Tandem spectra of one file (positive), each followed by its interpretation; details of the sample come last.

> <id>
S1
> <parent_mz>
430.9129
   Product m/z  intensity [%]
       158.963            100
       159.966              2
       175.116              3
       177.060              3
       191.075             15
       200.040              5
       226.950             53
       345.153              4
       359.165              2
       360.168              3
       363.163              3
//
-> Likely salt cluster ion: C6O6F9Na4+. RT = 56 s

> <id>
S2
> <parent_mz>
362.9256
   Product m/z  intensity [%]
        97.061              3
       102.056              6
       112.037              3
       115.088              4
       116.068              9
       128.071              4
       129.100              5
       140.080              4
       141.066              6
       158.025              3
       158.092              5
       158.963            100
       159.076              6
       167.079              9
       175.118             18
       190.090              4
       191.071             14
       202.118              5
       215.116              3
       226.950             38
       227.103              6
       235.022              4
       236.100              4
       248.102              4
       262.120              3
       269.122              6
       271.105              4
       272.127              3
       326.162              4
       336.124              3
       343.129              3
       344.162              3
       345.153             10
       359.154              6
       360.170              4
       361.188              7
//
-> Likely salt cluster ion: C5HO6F6Na4+. A better scan would help confirm this. RT = 57 s

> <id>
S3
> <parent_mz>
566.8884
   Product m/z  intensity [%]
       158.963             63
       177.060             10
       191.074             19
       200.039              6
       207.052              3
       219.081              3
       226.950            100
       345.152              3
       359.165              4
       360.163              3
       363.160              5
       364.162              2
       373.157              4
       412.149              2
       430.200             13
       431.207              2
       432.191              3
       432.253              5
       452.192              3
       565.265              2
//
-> Likely inorganic or metal-containing ion. A better scan would help confirm this. RT = 57 s

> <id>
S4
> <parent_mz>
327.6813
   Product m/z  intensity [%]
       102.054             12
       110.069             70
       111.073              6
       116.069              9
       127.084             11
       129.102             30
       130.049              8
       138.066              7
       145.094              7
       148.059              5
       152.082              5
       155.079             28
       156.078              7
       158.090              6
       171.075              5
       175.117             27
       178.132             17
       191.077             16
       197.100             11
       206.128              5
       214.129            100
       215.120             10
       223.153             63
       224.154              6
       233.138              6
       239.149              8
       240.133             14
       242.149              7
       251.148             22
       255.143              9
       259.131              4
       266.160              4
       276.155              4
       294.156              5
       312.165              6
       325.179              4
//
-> By mass alone: 116.069 C5H10NO2+, 102.054 C4H8NO2+. RT = 58 s

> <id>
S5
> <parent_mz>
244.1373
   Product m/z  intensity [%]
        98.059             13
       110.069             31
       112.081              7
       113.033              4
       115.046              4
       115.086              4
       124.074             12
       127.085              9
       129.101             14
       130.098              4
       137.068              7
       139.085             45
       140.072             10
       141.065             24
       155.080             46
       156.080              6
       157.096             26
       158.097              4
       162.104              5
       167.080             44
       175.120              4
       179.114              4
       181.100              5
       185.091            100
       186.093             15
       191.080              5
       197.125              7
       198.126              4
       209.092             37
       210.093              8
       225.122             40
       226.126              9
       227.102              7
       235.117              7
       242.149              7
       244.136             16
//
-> By mass alone: 141.065 C6H9N2O2+. RT = 59 s

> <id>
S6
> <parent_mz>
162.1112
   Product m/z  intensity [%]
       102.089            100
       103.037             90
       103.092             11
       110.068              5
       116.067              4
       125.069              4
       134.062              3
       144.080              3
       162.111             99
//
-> Ion formula probably C7H16NO3+. A better scan would help confirm this. Some main peaks are unassigned, so the spectrum may be mixed. RT = 60 s

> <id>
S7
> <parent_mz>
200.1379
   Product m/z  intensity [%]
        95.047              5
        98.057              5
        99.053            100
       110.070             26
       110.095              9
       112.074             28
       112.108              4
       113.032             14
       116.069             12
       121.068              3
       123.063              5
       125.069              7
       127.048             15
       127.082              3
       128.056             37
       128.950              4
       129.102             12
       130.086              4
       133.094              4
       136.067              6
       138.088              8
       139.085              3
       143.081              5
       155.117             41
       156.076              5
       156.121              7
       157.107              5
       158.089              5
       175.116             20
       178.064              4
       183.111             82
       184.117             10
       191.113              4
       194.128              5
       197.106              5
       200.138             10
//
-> Ion formula probably C9H18N3O2+. This spectrum alone may not be enough to confirm it. RT = 60 s

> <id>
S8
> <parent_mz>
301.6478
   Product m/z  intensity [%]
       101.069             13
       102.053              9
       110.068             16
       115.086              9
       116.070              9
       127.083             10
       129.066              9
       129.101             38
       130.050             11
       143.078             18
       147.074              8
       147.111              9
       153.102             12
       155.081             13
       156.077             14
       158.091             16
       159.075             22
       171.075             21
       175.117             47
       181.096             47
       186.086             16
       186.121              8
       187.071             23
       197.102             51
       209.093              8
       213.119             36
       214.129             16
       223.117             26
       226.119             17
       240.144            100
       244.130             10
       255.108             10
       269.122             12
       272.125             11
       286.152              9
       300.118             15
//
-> By mass alone: 101.069 C4H9N2O+. RT = 61 s

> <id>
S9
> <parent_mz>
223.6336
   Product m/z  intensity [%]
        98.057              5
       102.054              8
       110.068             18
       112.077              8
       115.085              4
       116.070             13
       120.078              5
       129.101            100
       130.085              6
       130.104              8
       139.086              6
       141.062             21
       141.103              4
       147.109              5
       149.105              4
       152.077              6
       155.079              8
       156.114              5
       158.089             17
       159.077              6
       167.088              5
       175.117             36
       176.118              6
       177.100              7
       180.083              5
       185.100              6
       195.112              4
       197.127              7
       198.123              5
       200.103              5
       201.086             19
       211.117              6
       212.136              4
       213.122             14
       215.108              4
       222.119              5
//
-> Not annotated. RT = 61 s

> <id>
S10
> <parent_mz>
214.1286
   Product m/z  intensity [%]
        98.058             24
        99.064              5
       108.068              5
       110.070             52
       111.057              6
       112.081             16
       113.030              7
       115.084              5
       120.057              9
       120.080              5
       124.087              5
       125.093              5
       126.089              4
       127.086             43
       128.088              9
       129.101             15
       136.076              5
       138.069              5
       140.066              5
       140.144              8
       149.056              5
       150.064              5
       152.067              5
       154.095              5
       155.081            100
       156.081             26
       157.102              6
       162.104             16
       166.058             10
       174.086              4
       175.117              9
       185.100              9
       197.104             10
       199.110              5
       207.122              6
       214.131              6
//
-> Ion formula probably C8H16N5O2+. This spectrum alone may not be enough to confirm it. RT = 62 s.
Possible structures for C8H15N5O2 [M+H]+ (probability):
  34% 2-[3-[(2S)-3,6-dioxopiperazin-2-yl]propyl]guanidine, NC(N)=NCCCC1NC(=O)CNC1=O
  66% none of these
Peaks:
  110.070 C5H8N3+ loss of C3H8N2O2
  124.087 C6H10N3+ loss of C2H6N2O2
  127.086 C6H11N2O+ loss of C2H5N3O
  129.101 C6H13N2O+ loss of C2H3N3O
  155.081 C7H11N2O2+ loss of CH5N3
  175.117 C6H15N4O2+ loss of C2HN
  214.131 C8H16N5O2+ (precursor)

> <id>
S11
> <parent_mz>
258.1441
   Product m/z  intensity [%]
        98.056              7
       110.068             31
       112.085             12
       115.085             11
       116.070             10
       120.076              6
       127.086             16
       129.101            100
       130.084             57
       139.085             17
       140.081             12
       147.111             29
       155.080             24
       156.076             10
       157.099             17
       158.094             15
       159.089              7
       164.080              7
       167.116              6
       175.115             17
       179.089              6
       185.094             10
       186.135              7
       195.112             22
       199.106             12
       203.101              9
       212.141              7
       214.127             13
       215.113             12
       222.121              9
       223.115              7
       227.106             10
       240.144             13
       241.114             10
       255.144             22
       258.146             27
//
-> C11H20N3O4+; most likely C11H19N3O4 as [M+H]+. No structure assigned. RT = 64 s.
Peaks:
  112.085 C5H10N3+ loss of C6H10O4
  115.085 C5H11N2O+ loss of C6H9NO3
  116.070 C5H10NO2+ loss of C6H10N2O2
  120.076 C3H10N3O2+ loss of C8H10O2
  127.086 C6H11N2O+ loss of C5H9NO3
  129.101 C6H13N2O+ loss of C5H7NO3
  139.085 C7H11N2O+ loss of C4H9NO3
  140.081 C6H10N3O+ loss of C5H10O3
  147.111 C6H15N2O2+ loss of C5H5NO2
  155.080 C7H11N2O2+ loss of C4H9NO2
  156.076 C6H10N3O2+ loss of C5H10O2
  164.080 C8H10N3O+ loss of C3H10O3
  167.116 C9H15N2O+ loss of C2H5NO3
  185.094 C11H11N3+•
  195.112 C10H15N2O2+ loss of CH5NO2
  199.106 C9H15N2O3+ loss of C2H5NO
  203.101 C8H15N2O4+ loss of C3H5N
  222.121 C11H16N3O2+ loss of 2 H2O

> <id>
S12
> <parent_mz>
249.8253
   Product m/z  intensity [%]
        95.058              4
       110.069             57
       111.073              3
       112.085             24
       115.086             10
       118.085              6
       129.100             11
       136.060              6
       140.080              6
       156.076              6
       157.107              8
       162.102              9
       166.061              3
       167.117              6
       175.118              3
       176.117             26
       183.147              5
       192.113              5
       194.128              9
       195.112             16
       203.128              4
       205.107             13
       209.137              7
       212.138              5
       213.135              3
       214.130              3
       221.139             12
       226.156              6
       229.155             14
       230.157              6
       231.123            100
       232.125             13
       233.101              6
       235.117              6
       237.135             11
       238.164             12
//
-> Unknown. RT = 66 s

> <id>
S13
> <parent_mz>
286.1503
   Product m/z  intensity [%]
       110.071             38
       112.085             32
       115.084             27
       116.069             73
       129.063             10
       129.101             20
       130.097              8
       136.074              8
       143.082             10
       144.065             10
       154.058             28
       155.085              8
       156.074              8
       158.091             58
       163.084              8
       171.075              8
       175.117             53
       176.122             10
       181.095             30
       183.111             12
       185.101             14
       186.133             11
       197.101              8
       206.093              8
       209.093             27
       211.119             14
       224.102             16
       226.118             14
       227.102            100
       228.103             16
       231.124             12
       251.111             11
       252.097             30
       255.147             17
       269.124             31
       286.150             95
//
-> C11H20N5O4+; most likely C11H19N5O4 as [M+H]+. No structure assigned. RT = 69 s.
Possible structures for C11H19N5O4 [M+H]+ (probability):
  20% NC(N)=NCCCC(NC(=O)C1CCC(=O)N1)C(=O)O
  80% none of these
Peaks:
  110.071 C5H8N3+ loss of C6H12N2O4
  112.085 C5H10N3+ loss of C6H10N2O4
  116.069 C5H10NO2+ loss of C6H10N4O2
  129.101 C6H13N2O+ loss of C5H7N3O3
  130.097 C5H12N3O+ loss of C6H8N2O3
  144.065 C6H10NO3+ loss of C5H10N4O
  158.091 C6H12N3O2+ loss of C5H8N2O2
  171.075 C7H11N2O3+ loss of C4H9N3O
  175.117 C6H15N4O2+ loss of C5H5NO2
  181.095 C9H13N2O2+ loss of C2H7N3O2
  183.111 C9H15N2O2+ loss of C2H5N3O2
  185.101 C7H13N4O2+ loss of C4H7NO2
  186.133 C7H16N5O+ loss of C4H4O3
  211.119 C9H15N4O2+ loss of C2H5NO2
  224.102 C10H14N3O3+ loss of CH6N2O
  226.118 C10H16N3O3+ loss of CH4N2O
  227.102 C10H15N2O4+ loss of CH5N3
  251.111 C11H15N4O3+ loss of H2O + NH3
  269.124 C11H17N4O4+ loss of NH3
  286.150 C11H20N5O4+ (precursor)

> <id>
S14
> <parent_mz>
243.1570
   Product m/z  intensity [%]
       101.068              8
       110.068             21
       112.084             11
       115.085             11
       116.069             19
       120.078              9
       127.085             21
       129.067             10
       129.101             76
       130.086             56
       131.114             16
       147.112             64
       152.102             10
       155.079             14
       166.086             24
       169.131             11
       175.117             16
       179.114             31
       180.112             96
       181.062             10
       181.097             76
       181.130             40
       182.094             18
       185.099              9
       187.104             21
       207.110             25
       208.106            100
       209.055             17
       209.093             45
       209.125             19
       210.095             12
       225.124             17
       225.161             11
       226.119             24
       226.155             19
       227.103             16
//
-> No annotation. RT = 71 s

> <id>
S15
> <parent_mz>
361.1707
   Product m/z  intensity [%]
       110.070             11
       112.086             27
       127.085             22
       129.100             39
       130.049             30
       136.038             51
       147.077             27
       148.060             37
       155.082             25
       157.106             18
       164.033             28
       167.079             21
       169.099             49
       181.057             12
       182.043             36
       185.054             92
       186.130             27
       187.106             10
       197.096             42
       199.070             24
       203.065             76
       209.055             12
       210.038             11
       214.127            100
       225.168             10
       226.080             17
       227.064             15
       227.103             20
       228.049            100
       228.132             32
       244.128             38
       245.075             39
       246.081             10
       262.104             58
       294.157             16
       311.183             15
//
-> Ion formula probably C14H25N4O7+. RT = 75 s.
Peaks:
  110.070 C5H8N3+
  112.086 C5H10N3+
  130.049 C5H8NO3+
  136.038 C7H6NO2+
  148.060 C5H10NO4+
  164.033 C8H6NO3+ loss of C6H19N3O4
  167.079 C8H11N2O2+ loss of C6H14N2O5
  182.043 C8H8NO4+ loss of C6H17N3O3
  185.054 C7H9N2O4+ loss of C7H16N2O3
  187.106 C8H15N2O3+ loss of C6H10N2O4
  199.070 C8H11N2O4+ loss of C6H14N2O3
  203.065 C7H11N2O5+ loss of C7H14N2O2
  225.168 C11H21N4O+ loss of C3H4O6
  226.080 C9H12N3O4+ loss of C5H13NO3
  227.064 C9H11N2O5+ loss of C5H14N2O2
  227.103 C13H13N3O+•
  228.049 C9H10NO6+ loss of C5H15N3O
  228.132 C10H18N3O3+ loss of C4H7NO4
  244.128 C10H18N3O4+ loss of C4H7NO3
  245.075 C9H13N2O6+ loss of C5H12N2O

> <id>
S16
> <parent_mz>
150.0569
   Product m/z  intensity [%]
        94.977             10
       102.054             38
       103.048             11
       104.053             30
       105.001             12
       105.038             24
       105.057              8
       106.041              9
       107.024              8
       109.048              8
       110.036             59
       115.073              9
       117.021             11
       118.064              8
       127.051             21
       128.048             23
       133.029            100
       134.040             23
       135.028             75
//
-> Losses from the precursor: NH3 to 133.029, CH4S to 102.054. By mass alone: 102.054 C4H8NO2+. RT = 77 s

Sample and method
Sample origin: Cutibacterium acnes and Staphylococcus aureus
Mass spectrometer: maXis
Material: culture supernatant XAD16 extract
Treatment: coculture
Strain: KPA171202 and JE2
Setting: anaerobic culture
Medium: BHI liquid medium
Method: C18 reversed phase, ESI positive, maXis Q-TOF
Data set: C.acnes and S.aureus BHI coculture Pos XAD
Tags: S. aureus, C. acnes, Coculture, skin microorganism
